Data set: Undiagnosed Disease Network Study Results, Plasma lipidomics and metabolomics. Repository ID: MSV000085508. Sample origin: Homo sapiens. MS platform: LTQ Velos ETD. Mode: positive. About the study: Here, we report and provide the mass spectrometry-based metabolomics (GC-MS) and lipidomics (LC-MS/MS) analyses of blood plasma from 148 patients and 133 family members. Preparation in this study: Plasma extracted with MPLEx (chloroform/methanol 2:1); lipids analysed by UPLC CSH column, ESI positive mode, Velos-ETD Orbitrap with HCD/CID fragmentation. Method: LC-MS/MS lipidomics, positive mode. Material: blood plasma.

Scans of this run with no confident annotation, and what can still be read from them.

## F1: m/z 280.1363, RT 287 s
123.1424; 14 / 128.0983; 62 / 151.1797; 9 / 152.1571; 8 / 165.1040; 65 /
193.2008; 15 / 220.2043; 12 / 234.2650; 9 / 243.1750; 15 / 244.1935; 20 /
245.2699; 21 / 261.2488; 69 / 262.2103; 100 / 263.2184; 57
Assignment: Tentative composition C15H22NO2S+. This scan alone may not settle the call.

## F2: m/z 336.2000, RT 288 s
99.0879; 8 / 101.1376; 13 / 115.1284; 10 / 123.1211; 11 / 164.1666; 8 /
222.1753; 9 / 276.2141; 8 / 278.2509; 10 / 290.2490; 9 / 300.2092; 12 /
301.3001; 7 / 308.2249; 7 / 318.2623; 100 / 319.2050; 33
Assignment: Unknown.

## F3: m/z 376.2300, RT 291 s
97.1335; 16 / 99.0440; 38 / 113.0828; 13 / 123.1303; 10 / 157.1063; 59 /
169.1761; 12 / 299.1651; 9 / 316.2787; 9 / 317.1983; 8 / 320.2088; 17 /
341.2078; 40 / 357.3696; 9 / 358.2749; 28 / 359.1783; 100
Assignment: Tentative composition C18H34NO7+. This scan alone may not settle the call. Some main peaks are unassigned, so the spectrum may be mixed.

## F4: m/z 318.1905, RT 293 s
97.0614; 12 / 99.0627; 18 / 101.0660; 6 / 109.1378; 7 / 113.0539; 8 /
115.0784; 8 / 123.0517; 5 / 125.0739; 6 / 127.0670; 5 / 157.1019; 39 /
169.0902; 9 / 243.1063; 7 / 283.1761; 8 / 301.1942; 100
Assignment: The ion is C15H28NO6+. This scan alone may not settle the call. Some main peaks are unassigned, so the spectrum may be mixed.

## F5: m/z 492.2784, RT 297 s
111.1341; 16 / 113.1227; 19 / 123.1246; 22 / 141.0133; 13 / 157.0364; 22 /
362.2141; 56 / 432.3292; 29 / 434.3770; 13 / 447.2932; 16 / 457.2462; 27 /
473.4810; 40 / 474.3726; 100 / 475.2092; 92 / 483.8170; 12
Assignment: The ion is C23H42NO10+. This scan alone may not settle the call.

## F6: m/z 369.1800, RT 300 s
123.0671; 2 / 237.1282; 2 / 239.1039; 3 / 257.2177; 2 / 281.1806; 3 /
309.1440; 6 / 311.1836; 2 / 313.1302; 100 <C18H19NO4+•> / 323.1803; 9 / 327.2083; 2 /
333.2011; 2 / 351.2492; 14
Assignment: Likely formula C21H24N2O4 ([M+H]+, ion C21H25N2O4+).
Possible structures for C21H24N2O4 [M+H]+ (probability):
  CCC1C(C)=NN=C(c2ccc(OC)c(O)c2)c2cc(OC)c(OC)cc21, p=0.25
  CCC1C(C)=NN=C(c2ccc(OC)c(OC)c2)c2cc(O)c(OC)cc21 (in silico), p=0.07
  CCC1C(C)=NN=C(c2ccc(O)c(OC)c2)c2cc(OC)c(OC)cc21, p=0.05
  other, p=0.63

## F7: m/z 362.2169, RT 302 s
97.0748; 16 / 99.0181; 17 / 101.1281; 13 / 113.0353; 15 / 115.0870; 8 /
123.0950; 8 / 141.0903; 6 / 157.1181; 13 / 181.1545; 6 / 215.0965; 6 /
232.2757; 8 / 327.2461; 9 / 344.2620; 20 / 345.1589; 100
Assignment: The ion is C17H32NO7+. This scan alone may not settle the call. Some main peaks are unassigned, so the spectrum may be mixed.

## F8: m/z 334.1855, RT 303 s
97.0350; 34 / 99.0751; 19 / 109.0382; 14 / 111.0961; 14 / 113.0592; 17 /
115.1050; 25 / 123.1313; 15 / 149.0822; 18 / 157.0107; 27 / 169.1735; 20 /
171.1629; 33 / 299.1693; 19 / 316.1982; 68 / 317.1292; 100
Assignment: The ion is C15H28NO7+. This scan alone may not settle the call. Some main peaks are unassigned, so the spectrum may be mixed.

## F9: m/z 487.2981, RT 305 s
319.1091; 19 <C17H20O4P+> / 375.1714; 100 <C21H28O4P+> / 431.2344; 14 <C25H36O4P+ (loss of C4H8)>
Assignment: Tentatively CC(C)(C)c1cc2c(c(C(C)(C)C)c1)OP(=O)(O)Oc1c(cc(C(C)(C)C)cc1C(C)(C)C)C2 (C29H43O4P, [M+H]+).
Possible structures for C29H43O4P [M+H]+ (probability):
  CC(C)(C)c1cc2c(c(C(C)(C)C)c1)OP(=O)(O)Oc1c(cc(C(C)(C)C)cc1C(C)(C)C)C2, p=0.54
  CC(C)(C)c1ccc2c(C(C)(C)C)c1Cc1c(C(C)(C)C)ccc(c1C(C)(C)C)OP(=O)(O)O2, p=0.04
  COP1(=O)Oc2c(cc(C(C)(C)C)cc2C(C)(C)C)-c2cc(C(C)(C)C)cc(C(C)(C)C)c2O1, p=0.04
  CC(C)(C)c1cc2c(c(C(C)(C)C)c1)Cc1c(cc(C(C)(C)C)cc1C(C)(C)C)OP(=O)(O)O2, p=0.04
  other, p=0.34

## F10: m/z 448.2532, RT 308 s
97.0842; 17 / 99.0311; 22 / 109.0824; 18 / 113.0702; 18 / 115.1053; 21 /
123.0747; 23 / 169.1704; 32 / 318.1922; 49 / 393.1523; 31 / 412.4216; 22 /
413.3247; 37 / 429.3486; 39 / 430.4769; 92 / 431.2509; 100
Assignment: Tentative composition C21H38NO9+. Some main peaks are unassigned, so the spectrum may be mixed.

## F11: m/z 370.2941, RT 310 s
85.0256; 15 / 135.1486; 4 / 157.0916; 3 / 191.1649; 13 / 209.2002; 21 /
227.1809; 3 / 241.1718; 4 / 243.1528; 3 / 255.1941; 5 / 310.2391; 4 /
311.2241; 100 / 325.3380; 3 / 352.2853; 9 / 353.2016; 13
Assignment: Tentative composition C21H40NO4+.

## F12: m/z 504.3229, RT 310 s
97.0645; 15 <C6H9O+> / 99.0436; 13 / 99.0803; 6 <C6H11O+> / 101.0594; 5 / 109.0645; 5 <C7H9O+> /
111.0801; 6 <C7H11O+> / 113.0595; 10 / 115.0752; 7 / 123.0801; 7 <C8H11O+> / 169.0863; 6 /
319.1084; 9 <C17H20O4P+> / 375.1715; 100 <C21H28O4P+> / 431.2340; 61 <C25H36O4P+ (loss of C4H11N)> / 487.2966; 17 <C29H44O4P+ (loss of NH3)>
Assignment: Tentative composition C29H47NO4P+.
Possible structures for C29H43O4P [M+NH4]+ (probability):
  CC(C)(C)c1cc2c(c(C(C)(C)C)c1)OP(=O)(O)Oc1c(cc(C(C)(C)C)cc1C(C)(C)C)C2, p=0.47
  other, p=0.53

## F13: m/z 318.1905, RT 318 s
99.0594; 20 / 101.0516; 6 / 109.0966; 7 / 113.0731; 8 / 115.1531; 7 /
125.1297; 5 / 141.1637; 5 <C10H21+> / 155.0613; 5 / 157.0361; 39 <C6H7NO4+•> / 169.1683; 8 /
263.0641; 8 / 283.2174; 8 / 300.3106; 13 / 301.1637; 100 <C15H25O6+ (loss of NH3)>
Assignment: The ion is C15H28NO6+. This scan alone may not settle the call.

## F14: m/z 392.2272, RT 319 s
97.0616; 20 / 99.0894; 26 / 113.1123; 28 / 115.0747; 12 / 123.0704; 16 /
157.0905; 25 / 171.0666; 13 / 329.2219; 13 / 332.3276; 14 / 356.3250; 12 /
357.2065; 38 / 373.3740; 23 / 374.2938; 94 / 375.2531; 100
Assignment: Tentative composition C18H34NO8+. This scan alone may not settle the call. Some main peaks are unassigned, so the spectrum may be mixed.

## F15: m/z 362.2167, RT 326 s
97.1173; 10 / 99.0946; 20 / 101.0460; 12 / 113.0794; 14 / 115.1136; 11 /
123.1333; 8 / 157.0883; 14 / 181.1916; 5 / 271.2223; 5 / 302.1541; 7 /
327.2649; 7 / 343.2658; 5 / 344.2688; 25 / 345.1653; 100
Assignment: The ion is C17H32NO7+. This scan alone may not settle the call. Some main peaks are unassigned, so the spectrum may be mixed.

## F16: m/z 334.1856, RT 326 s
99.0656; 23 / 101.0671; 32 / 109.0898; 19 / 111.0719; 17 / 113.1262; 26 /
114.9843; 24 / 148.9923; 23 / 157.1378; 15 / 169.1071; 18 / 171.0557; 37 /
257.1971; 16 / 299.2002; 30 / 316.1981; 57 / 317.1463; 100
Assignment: The ion is C15H28NO7+. This scan alone may not settle the call.

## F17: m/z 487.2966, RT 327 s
319.1092; 16 <C17H20O4P+> / 375.1715; 100 <C21H28O4P+> / 431.2344; 14 <C25H36O4P+ (loss of C4H8)>
Assignment: Tentatively CC(C)(C)c1cc2c(c(C(C)(C)C)c1)OP(=O)(O)Oc1c(cc(C(C)(C)C)cc1C(C)(C)C)C2 (C29H43O4P, [M+H]+). Likely class: Organic phosphoric acids and derivatives.
Possible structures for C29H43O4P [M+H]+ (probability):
  CC(C)(C)c1cc2c(c(C(C)(C)C)c1)OP(=O)(O)Oc1c(cc(C(C)(C)C)cc1C(C)(C)C)C2, p=0.53
  CC(C)(C)c1ccc2c(C(C)(C)C)c1Cc1c(C(C)(C)C)ccc(c1C(C)(C)C)OP(=O)(O)O2, p=0.04
  COP1(=O)Oc2c(cc(C(C)(C)C)cc2C(C)(C)C)-c2cc(C(C)(C)C)cc(C(C)(C)C)c2O1, p=0.04
  CC(C)(C)c1cc2c(c(C(C)(C)C)c1)Cc1c(cc(C(C)(C)C)cc1C(C)(C)C)OP(=O)(O)O2, p=0.04
  other, p=0.35

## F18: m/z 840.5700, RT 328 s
121.0646; 12 <C8H9O+> / 131.0702; 13 <C6H11O3+> / 133.0859; 100 <C6H13O3+> / 147.0803; 13 <C10H11O+> / 149.0960; 6 <C10H13O+> /
165.0908; 17 <C10H13O2+> / 175.0964; 10 <C8H15O4+> / 177.1120; 31 <C8H17O4+> / 209.1169; 7 <C12H17O3+> / 233.1898; 48 <C16H25O+> /
259.2053; 10 <C18H27O+> / 277.2159; 84 <C18H29O2+> / 321.2422; 10 <C20H33O3+> / 840.5703; 7 <C42H82NO15+ (precursor)>
Assignment: Likely formula C42H78O15 ([M+NH4]+, ion C42H82NO15+).
Possible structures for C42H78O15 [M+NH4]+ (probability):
  Triton X-100.14, CC(C)(C)CC(C)(C)c1ccc(OCCOCCOCCOCCOCCOCCOCCOCCOCCOCCOCCOCCOCCOCCO)cc1, p=0.45
  CCCCCCCCc1ccc(OCCOCCOCCOCCOCCOCCOCCOCCOCCOCCOCCOCCOCCOCCO)cc1, p=0.15
  other, p=0.40

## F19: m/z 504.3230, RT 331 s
217.0986; 6 <C10H18O3P+> / 319.1092; 7 <C17H20O4P+> / 375.1713; 100 <C21H28O4P+> / 431.2341; 68 <C25H36O4P+ (loss of C4H11N)> / 447.1692; 4 /
448.1730; 2 / 487.2968; 16 <C29H44O4P+ (loss of NH3)>
Assignment: Tentative composition C29H47NO4P+.
Possible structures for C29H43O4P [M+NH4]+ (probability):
  CC(C)(C)c1cc2c(c(C(C)(C)C)c1)OP(=O)(O)Oc1c(cc(C(C)(C)C)cc1C(C)(C)C)C2, p=0.47
  other, p=0.53

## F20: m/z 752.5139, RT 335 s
121.0647; 21 <C8H9O+> / 131.0702; 9 <C6H11O3+> / 133.0859; 100 <C6H13O3+> / 147.0803; 18 <C10H11O+> / 149.0959; 7 <C10H13O+> /
165.0908; 22 <C10H13O2+> / 175.0964; 6 <C8H15O4+> / 177.1120; 24 <C8H17O4+> / 191.1065; 8 <C12H15O2+> / 209.1169; 8 <C12H17O3+> /
233.1898; 62 <C16H25O+> / 259.2053; 9 <C18H27O+> / 277.2159; 90 <C18H29O2+> / 321.2420; 6 <C20H33O3+>
Assignment: [M+NH4]+ of C38H70O13; a weak lead is CC(C)(C)CC(C)(C)c1ccc(OCCOCCOCCOCCOCCOCCOCCOCCOCCOCCOCCOCCO)cc1 or something close to it.
Possible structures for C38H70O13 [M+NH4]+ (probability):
  CC(C)(C)CC(C)(C)c1ccc(OCCOCCOCCOCCOCCOCCOCCOCCOCCOCCOCCOCCO)cc1, p=0.42
  CCCCCCCCc1ccc(OCCOCCOCCOCCOCCOCCOCCOCCOCCOCCOCCOCCO)cc1, p=0.17
  other, p=0.41

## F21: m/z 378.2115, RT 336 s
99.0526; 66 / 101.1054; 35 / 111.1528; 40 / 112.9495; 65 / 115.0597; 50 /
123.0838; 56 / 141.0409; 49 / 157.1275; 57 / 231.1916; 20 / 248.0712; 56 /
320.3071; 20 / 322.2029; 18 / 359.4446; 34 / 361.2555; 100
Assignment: Unknown.

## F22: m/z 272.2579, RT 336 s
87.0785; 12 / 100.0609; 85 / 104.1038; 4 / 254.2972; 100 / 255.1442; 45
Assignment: The ion is C16H34NO2+.

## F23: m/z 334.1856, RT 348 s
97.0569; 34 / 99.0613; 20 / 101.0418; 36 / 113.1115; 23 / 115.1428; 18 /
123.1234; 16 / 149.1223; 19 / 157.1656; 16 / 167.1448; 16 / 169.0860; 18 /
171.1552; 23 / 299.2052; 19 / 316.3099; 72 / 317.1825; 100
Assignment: Tentative composition C15H28NO7+. This scan alone may not settle the call. Some main peaks are unassigned, so the spectrum may be mixed.

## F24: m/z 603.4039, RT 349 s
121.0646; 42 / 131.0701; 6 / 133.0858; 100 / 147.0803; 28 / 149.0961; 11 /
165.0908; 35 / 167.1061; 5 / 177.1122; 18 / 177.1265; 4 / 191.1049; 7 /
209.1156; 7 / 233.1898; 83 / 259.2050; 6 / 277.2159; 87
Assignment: Low-mass fragments fit 149.0961 C10H13O+, 133.0858 C6H13O3+, 131.0701 C6H11O3+, 121.0646 C8H9O+. Commonly read as 133.0858 (polyethylene glycol unit), though other structures fit.

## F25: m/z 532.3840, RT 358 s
121.0647; 33 <C8H9O+> / 133.0858; 100 / 147.0803; 13 <C10H11O+> / 165.0909; 48 <C10H13O2+> / 177.1120; 28 /
209.1171; 25 <C12H17O3+> / 233.1898; 46 <C16H25O+ (*CCOc1ccc(C(C)(C)CC(C)(C)C)cc1)> / 259.2053; 6 <C18H27O+> / 277.2159; 91 <C18H29O2+ (*CCOCCOc1ccc(C(C)(C)CC(C)(C)C)cc1)> / 315.1795; 7 <C16H27O6+> /
321.2421; 11 / 359.2061; 7 <C18H31O7+> / 403.2321; 35 <C20H35O8+ (*c1ccc(OCCOCCOCCOCCOCCOCCOCCO)cc1)> / 515.3572; 13 <C28H51O8+ (loss of NH3)>
Assignment: Likely CC(C)(C)CC(C)(C)c1ccc(OCCOCCOCCOCCOCCOCCOCCO)cc1 (C28H50O8, [M+NH4]+).
Possible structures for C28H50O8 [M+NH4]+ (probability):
  CC(C)(C)CC(C)(C)c1ccc(OCCOCCOCCOCCOCCOCCOCCO)cc1, p=0.73
  other, p=0.27

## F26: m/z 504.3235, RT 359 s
97.0643; 5 <C6H9O+> / 99.0435; 6 / 109.0644; 2 / 113.0591; 4 / 123.0803; 3 /
131.0703; 2 / 165.0913; 3 / 169.0846; 2 / 277.2162; 5 / 319.1089; 6 <C17H20O4P+> /
375.1713; 100 <C21H28O4P+> / 431.2345; 62 <C25H36O4P+ (loss of C4H11N)> / 487.2967; 19 <C29H44O4P+ (loss of NH3)>
Assignment: Tentative composition C29H47NO4P+.
Possible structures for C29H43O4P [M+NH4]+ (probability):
  CC(C)(C)c1cc2c(c(C(C)(C)C)c1)OP(=O)(O)Oc1c(cc(C(C)(C)C)cc1C(C)(C)C)C2, p=0.47
  other, p=0.53

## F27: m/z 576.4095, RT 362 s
121.0647; 27 <C8H9O+> / 131.0702; 5 <C6H11O3+> / 133.0859; 100 <C6H13O3+> / 147.0803; 15 <C10H11O+> / 165.0909; 38 <C10H13O2+> /
177.1121; 29 <C8H17O4+> / 191.1066; 7 <C12H15O2+> / 209.1172; 16 <C12H17O3+> / 233.1898; 49 <C16H25O+> / 259.2049; 8 <C18H27O+> /
277.2159; 92 <C18H29O2+> / 321.2420; 10 / 447.2586; 13 <C22H39O9+> / 559.3834; 10 <C30H55O9+ (loss of NH3)>
Assignment: Tentatively Anapoe-X-114, CC(C)(C)CC(C)(C)c1ccc(OCCOCCOCCOCCOCCOCCOCCOCCO)cc1 (C30H54O9, [M+NH4]+). Likely class: Benzene and substituted derivatives.
Possible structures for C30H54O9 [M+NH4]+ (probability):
  Anapoe-X-114, CC(C)(C)CC(C)(C)c1ccc(OCCOCCOCCOCCOCCOCCOCCOCCO)cc1, p=0.61
  other, p=0.39

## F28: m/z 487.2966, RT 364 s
319.1093; 19 <C17H20O4P+> / 375.1715; 100 <C21H28O4P+> / 431.2346; 15 <C25H36O4P+ (loss of C4H8)>
Assignment: Tentatively CC(C)(C)c1cc2c(c(C(C)(C)C)c1)OP(=O)(O)Oc1c(cc(C(C)(C)C)cc1C(C)(C)C)C2 (C29H43O4P, [M+H]+). Likely class: Organic phosphoric acids and derivatives.
Possible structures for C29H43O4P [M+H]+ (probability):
  CC(C)(C)c1cc2c(c(C(C)(C)C)c1)OP(=O)(O)Oc1c(cc(C(C)(C)C)cc1C(C)(C)C)C2, p=0.54
  CC(C)(C)c1ccc2c(C(C)(C)C)c1Cc1c(C(C)(C)C)ccc(c1C(C)(C)C)OP(=O)(O)O2, p=0.04
  COP1(=O)Oc2c(cc(C(C)(C)C)cc2C(C)(C)C)-c2cc(C(C)(C)C)cc(C(C)(C)C)c2O1, p=0.04
  CC(C)(C)c1cc2c(c(C(C)(C)C)c1)Cc1c(cc(C(C)(C)C)cc1C(C)(C)C)OP(=O)(O)O2, p=0.04
  other, p=0.34

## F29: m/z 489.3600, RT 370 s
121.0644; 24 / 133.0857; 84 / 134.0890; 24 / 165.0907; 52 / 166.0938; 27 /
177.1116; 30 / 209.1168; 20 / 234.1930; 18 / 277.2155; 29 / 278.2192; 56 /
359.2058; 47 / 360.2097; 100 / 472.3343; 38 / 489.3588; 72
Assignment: The ion is C26H50NO7+. The selected precursor is its M+1 isotope peak.
